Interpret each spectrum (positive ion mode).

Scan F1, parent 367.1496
Major (>25%): [188.0708 [C11H10NO2+ (loss of C6H13NO5)] 229.0972 [C13H13N2O2+ (loss of C4H10O5)] 349.1395 [C17H21N2O6+ (loss of H2O)] 332.1114 [C17H18NO6+ (loss of H2O + NH3)] 146.0603 [C9H8NO+] 144.0827 156.0806 [C11H10N+] 276.1226 [C15H18NO4+ (loss of C2H5NO3)] 258.1117 [C15H16NO3+ (loss of C2H7NO4)]]
Moderate (5-25%): [148.0605 [C5H10NO4+] 130.0669 110.0715 70.0654 [C4H8N+] 218.0659 [C8H12NO6+ (loss of C9H11NO)] 85.0284 [C4H5O2+] 202.0892 230.1040 [C10H16NO5+ (loss of C7H7NO2)] 132.0809 [C9H10N+] 126.0551 [C6H8NO2+] 331.1295 [C17H19N2O5+ (loss of 2 H2O)] 120.0809 [C8H10N+] 86.0965 [C5H12N+] 251.1503 130.0505 [C5H8NO3+] 204.0877 [C8H14NO5+ (loss of C9H9NO2)] 333.1225 [C17H19NO6+•] 207.1163 [C16H15+ (loss of CH8N2O7)] 223.1587]
Result: Likely 1-beta-D-Glucopyranosyl-L-tryptophan, NC(Cc1cn(C2OC(CO)C(O)C(O)C2O)c2ccccc12)C(=O)O or a close isomer (C17H22N2O7, [M+H]+). Retention time: 0.8 min.
Candidates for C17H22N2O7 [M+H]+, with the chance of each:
Tryptophan 2-C-mannoside, NC(Cc1c(C2OC(CO)C(O)C(O)C2O)[nH]c2ccccc12)C(=O)O: 30%
1-beta-D-Glucopyranosyl-L-tryptophan, NC(Cc1cn(C2OC(CO)C(O)C(O)C2O)c2ccccc12)C(=O)O: 22%
O=C(O)C1Cc2c([nH]c3ccccc23)C(C(O)C(O)C(O)C(O)CO)N1: 3%
other: 45%

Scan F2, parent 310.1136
Major (>25%): [274.0960 292.1083 84.0809 [C5H10N+] 121.0286 [C7H5O2+ (loss of C4H15NO7)] 226.0709 [C10H12NO5+ (loss of CH8O4)] 120.0808 [C8H10N+ (loss of C3H10O9)] 130.0500 [C5H8NO3+ (loss of C6H12O6)] 70.0654 [C4H8N+] 97.0284 [C5H5O2+] 167.0340 [C8H7O4+ (loss of C3H13NO5)] 148.0606 [C5H10NO4+ (loss of C6H10O5)] 84.0445 [C4H6NO+] 197.0445 [C9H9O5+ (loss of C2H11NO4)] 86.0965 [C5H12N+] 208.0639 132.0809 [C9H10N+ (loss of C2H10O9)] 127.0392 [C6H7O3+ (loss of C5H13NO6)] 136.0761 [C8H10NO+ (loss of C3H10O8)] 85.0284 [C4H5O2+] 264.1234 276.0947 126.0551 [C6H8NO2+ (loss of C5H12O7)] 128.0709 [C6H10NO2+ (loss of C5H10O7)] 130.0866 [C6H12NO2+ (loss of C5H8O7)] 60.0449 [C2H6NO+] 179.0342 [C9H7O4+ (loss of C2H13NO5)] 112.0394 [C5H6NO2+ (loss of C6H14O7)] 166.0862 [C9H12NO2+ (loss of C2H8O7)]]
Result: Best ion formula, uncertain: C11H20NO9+. Retention time: 0.8 min.
Candidates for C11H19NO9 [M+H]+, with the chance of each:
N-acetylneuraminate, CC(=O)NC1C(O)CC(O)(C(=O)O)OC1C(O)C(O)CO: 28%
CC(=O)NC(C(O)C(O)CO)C1OC(O)(C(=O)O)CC1O: 3%
other: 69%

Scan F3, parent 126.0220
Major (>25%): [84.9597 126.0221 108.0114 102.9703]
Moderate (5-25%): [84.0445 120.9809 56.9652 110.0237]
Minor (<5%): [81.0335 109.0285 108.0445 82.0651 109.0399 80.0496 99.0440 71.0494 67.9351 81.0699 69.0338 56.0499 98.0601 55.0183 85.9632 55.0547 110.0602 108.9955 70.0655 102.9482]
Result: The ion is C2H8NO3S+. Some main peaks are unassigned, so the spectrum may be mixed. Retention time: 0.8 min.

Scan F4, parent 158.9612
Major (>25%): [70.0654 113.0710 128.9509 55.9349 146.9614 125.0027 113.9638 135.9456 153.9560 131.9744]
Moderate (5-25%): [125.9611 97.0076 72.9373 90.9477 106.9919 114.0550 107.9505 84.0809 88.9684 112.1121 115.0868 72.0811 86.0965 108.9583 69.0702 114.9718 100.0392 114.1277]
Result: Probably not a sample metabolite as such: iron adduct ion, FeC3H5NO3+. Retention time: 0.8 min.

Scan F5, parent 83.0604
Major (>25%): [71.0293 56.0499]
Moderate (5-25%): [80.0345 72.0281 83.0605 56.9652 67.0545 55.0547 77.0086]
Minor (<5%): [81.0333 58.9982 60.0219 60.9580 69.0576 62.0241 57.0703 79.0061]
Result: The ion is C4H7N2+. Possibly formed in the source. Some main peaks are unassigned, so the spectrum may be mixed. Retention time: 0.8 min.

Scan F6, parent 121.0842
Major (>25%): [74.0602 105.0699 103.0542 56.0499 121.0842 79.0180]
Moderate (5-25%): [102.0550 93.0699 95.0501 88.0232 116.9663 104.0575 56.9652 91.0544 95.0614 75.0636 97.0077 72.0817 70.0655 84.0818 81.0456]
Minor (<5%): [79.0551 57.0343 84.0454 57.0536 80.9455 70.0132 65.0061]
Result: The ion is C8H10N+. The selected precursor is its M+1 isotope peak. Retention time: 0.9 min.

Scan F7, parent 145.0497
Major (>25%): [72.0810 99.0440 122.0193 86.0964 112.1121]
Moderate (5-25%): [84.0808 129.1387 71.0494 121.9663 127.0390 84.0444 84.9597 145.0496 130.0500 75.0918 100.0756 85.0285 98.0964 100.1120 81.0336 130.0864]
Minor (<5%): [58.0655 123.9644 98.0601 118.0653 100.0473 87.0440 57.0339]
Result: Losses from the precursor: H2O to 127.0390, CH2O2 to 99.0440, C2H2O3 to 71.0494. By mass alone: 85.0285 C4H5O2+, 84.0444 C4H6NO+. Retention time: 0.9 min.

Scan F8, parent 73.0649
Major (>25%): [55.0547 [C4H7+ (loss of H2O)]]
Moderate (5-25%): [73.0650 [C4H9O+ precursor] 56.0499 57.0577 56.0580 57.0339 [C3H5O+ (loss of CH4)]]
Minor (<5%): [59.5215 71.0293 58.0418 53.0391 68.5267]
Result: Ion C4H9O+, likely [M+H]+ of C4H8O; structure open. Retention time: 0.9 min.
Candidates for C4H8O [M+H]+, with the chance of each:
2-methylpropanal, CC(C)C=O: 29%
Butanone, CCC(C)=O: 16%
Butanal, CCCC=O: 14%
other: 41%

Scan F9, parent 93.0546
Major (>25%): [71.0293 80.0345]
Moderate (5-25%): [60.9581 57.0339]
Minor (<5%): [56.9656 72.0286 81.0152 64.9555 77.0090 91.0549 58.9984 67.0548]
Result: The ion is C3H9O3+. Some main peaks are unassigned, so the spectrum may be mixed. Retention time: 0.9 min.

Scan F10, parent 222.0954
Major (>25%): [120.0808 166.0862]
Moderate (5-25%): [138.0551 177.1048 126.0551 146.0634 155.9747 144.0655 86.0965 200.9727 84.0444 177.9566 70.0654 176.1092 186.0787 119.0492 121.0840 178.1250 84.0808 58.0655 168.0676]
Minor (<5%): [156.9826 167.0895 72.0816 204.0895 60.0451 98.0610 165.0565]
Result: The ion is C8H16NO6+. Retention time: 0.9 min.

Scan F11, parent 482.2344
Major (>25%): [215.1394 [C10H19N2O3+] 173.1287 [C8H17N2O2+] 86.0965 [C5H12N+] 253.1521 201.1238 [C9H17N2O3+] 251.1375 [C13H19N2O3+] 102.0558 [C4H8NO2+] 197.1311 [C15H17+] 243.1370 [C16H19O2+] 299.1644 [C17H21N3O2+•] 188.0735]
Moderate (5-25%): [174.1346 216.1435 70.0657 [C4H8N+] 225.1266 [C16H17O+] 126.0560 [C6H8NO2+] 136.0770 120.0818 [C8H10N+] 128.1081 [C7H14NO+] 120.0662 [C4H10NO3+] 74.0605 [C3H8NO+] 279.1362 60.0451 [C2H6NO+] 138.0555 [C7H8NO2+] 84.0448 [C4H6NO+] 87.0560 [C3H7N2O+] 362.1942 [C15H28N3O7+ (loss of C4H8O4)] 72.0816 [C4H10N+]]
Result: Best ion formula, uncertain: C19H36N3O11+. Retention time: 0.9 min.

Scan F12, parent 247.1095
Major (>25%): [86.0964 [C5H12N+ (loss of C5H7NO3S)] 116.0706 [C5H10NO2+ (loss of C5H9NOS)] 104.0528 [C4H10NS+ (loss of C6H9NO3)] 230.1068 70.0654 [C4H8N+ (loss of C6H11NO3S)] 134.0814 [C5H12NO3+ (loss of C5H7NS)] 72.0810 [C4H10N+ (loss of C6H9NO3S)]]
Moderate (5-25%): [124.0870 56.0499 [C3H6N+ (loss of C7H13NO3S)] 132.1021 [C6H14NO2+ (loss of C4H5NOS)] 84.0807 [C5H10N+ (loss of C5H9NO3S)] 84.0453 [C4H6NO+ (loss of C6H13NO2S)] 118.0878 201.1272 128.0545 88.0401 [C3H6NO2+ (loss of C7H13NOS)] 231.0720 74.0608 [C3H8NO+ (loss of C7H11NO2S)] 229.0689 107.0502 [C7H7O+ (loss of C3H12N2O2S)] 217.0988 228.0717 69.0706 [C5H9+ (loss of C5H10N2O3S)] 120.0821 60.0452 [C2H6NO+ (loss of C8H13NO2S)] 215.0830 106.0506 [C3H8NO3+ (loss of C7H11NS)] 129.1036]
Result: [M+H]+ of C10H18N2O3S; a weak lead is Methionylproline, CSCCC(N)C(=O)N1CCCC1C(=O)O or something close to it. Retention time: 1.0 min.
Candidates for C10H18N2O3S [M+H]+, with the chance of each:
Methionylproline, CSCCC(N)C(=O)N1CCCC1C(=O)O: 67%
other: 33%

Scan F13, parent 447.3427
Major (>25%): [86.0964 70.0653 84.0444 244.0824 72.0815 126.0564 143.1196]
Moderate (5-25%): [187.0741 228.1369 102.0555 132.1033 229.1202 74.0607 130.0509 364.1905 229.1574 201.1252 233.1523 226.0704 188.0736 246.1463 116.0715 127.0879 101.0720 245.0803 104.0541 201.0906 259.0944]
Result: Ranked ion formulas (unconfirmed): C23H47N2O6+ (score 0.27, explains 70%). By mass alone: 116.0715 C5H10NO2+, 102.0555 C4H8NO2+, 101.0720 C4H9N2O+, 86.0964 C5H12N+, 84.0444 C4H6NO+, 74.0607 C3H8NO+, 72.0815 C4H10N+, 70.0653 C4H8N+. Retention time: 1.0 min.

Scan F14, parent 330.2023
Major (>25%): [86.0965 [C5H12N+] 70.0654 [C4H8N+] 217.1183 [C9H17N2O4+ (loss of C6H11NO)] 72.0810 [C4H10N+] 187.1080 [C8H15N2O3+ (loss of C7H13NO2)] 132.1021 [C6H14NO2+ (loss of C9H14N2O3)]]
Moderate (5-25%): [185.1650 [C10H21N2O+ (loss of C5H7NO4)] 116.0708 [C5H10NO2+] 186.1240 [C8H16N3O2+ (loss of C7H12O3)] 183.1492 [C10H19N2O+ (loss of C5H9NO4)] 330.2011 [C15H28N3O5+ precursor] 211.1441 [C11H19N2O2+ (loss of C4H9NO3)] 215.1028 [C9H15N2O4+ (loss of C6H13NO)] 218.1214 213.1596 [C11H21N2O2+ (loss of C4H7NO3)] 155.0814 [C7H11N2O2+ (loss of C8H17NO3)] 183.0769 [C8H11N2O3+ (loss of C7H17NO2)] 173.0924 [C7H13N2O3+ (loss of C8H15NO2)] 201.0877 [C8H13N2O4+ (loss of C7H15NO)] 127.0867 [C6H11N2O+] 157.1337 [C8H17N2O+ (loss of C7H11NO4)] 169.0968 [C8H13N2O2+ (loss of C7H15NO3)] 210.0582 203.1394 [C9H19N2O3+ (loss of C6H9NO2)] 84.0444 [C4H6NO+] 199.1806 [C11H23N2O+ (loss of C4H5NO4)] 84.0807 [C5H10N+]]
Minor (<5%): [102.0559 [C4H8NO2+]]
Result: Ion C15H28N3O5+, likely [M+H]+ of C15H27N3O5; structure open. Retention time: 1.0 min.

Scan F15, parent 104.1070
Major (>25%): [104.1070 [C5H14NO+ precursor]]
Moderate (5-25%): [60.0812 [C3H10N+ protonated trimethylamine] 58.0655 [C3H8N+ dimethyliminium] 60.0448 [C2H6NO+ (loss of C3H8)]]
Minor (<5%): [97.0076 56.9652 61.0400 86.0601 85.0285 60.9585 61.0115 95.0500 88.0400 61.0849 87.0446]
Result: [M]+ of C5H14NO, probably Choline, C[N+](C)(C)CCO. Class: Organonitrogen compounds. This scan alone may not settle the call. Retention time: 1.0 min.
Candidates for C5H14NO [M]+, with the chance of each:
Choline, C[N+](C)(C)CCO: 79%
other: 21%

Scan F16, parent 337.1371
Major (>25%): [188.0735 229.0970 [C13H13N2O2+ (loss of C3H8O4)] 146.0602 [C9H8NO+ (loss of C7H13NO5)] 302.1070 120.0810 [C8H10N+] 70.0654 [C4H8N+] 188.0571 [C10H8N2O2+•] 156.0828 319.1283 [C16H19N2O5+ (loss of H2O)] 132.0810 [C9H10N+] 144.0811 [C10H10N+ (loss of C6H11NO6)]]
Moderate (5-25%): [301.1167 [C16H17N2O4+ (loss of 2 H2O)] 130.0654 [C9H8N+] 86.0964 [C5H12N+] 202.0866 [C12H12NO2+ (loss of C4H9NO4)] 72.0810 [C4H10N+] 246.1123 [C14H16NO3+ (loss of C2H5NO3)] 189.0746 183.0926 [C12H11N2+ (loss of C4H10O6)] 116.0706 [C5H10NO2+] 142.0502 [C6H8NO3+ (loss of C10H13NO3)] 230.1044 [C13H14N2O2+•] 271.1122 303.1109 168.0832 84.0817 [C5H10N+] 191.1212 228.1047]
Result: Ion C16H21N2O6+, likely [M+H]+ of C16H20N2O6; structure open. Retention time: 1.0 min.

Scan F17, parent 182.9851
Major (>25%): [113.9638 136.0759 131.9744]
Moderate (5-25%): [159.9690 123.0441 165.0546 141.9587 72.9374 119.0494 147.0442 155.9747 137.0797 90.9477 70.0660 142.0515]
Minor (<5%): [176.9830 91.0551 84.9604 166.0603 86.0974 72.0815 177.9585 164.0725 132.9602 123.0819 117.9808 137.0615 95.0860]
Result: Probably not a sample metabolite as such: iron adduct ion, FeC5H7N2O2+. Retention time: 1.0 min.

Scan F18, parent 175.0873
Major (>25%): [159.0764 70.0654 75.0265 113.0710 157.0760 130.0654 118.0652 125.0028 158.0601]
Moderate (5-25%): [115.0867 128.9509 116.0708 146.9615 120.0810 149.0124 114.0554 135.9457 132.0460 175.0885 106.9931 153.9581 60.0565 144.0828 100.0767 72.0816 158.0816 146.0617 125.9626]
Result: Ion C10H11N2O+, likely [M+H]+ of C10H10N2O; structure open. Retention time: 1.0 min.

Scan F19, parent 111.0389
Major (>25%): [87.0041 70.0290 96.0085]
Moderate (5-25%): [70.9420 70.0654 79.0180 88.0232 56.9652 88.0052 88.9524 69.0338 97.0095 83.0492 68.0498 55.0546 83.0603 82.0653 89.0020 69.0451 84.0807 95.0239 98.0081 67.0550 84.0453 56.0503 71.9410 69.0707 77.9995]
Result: Not annotated. Retention time: 1.1 min.

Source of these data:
Organism or sample type: Mus musculus
Mass spectrometer: Q-Exactive
Study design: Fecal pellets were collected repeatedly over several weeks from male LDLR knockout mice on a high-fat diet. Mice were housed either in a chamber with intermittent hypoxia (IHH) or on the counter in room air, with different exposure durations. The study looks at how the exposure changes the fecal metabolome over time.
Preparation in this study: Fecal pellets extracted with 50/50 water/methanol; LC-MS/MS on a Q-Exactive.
Dose: 6 weeks
Latitude and longitude as deposited: 32.84 N, 117.26 W
Medium: high-fat diet
Treatment: room air control
Time: collection 10
Material: feces
Extract: 50/50 water/methanol
Genotype: LDLR knockout
Cage: 7
Setting: On counter
Title: Mouse Fecal Metabolites
Accession: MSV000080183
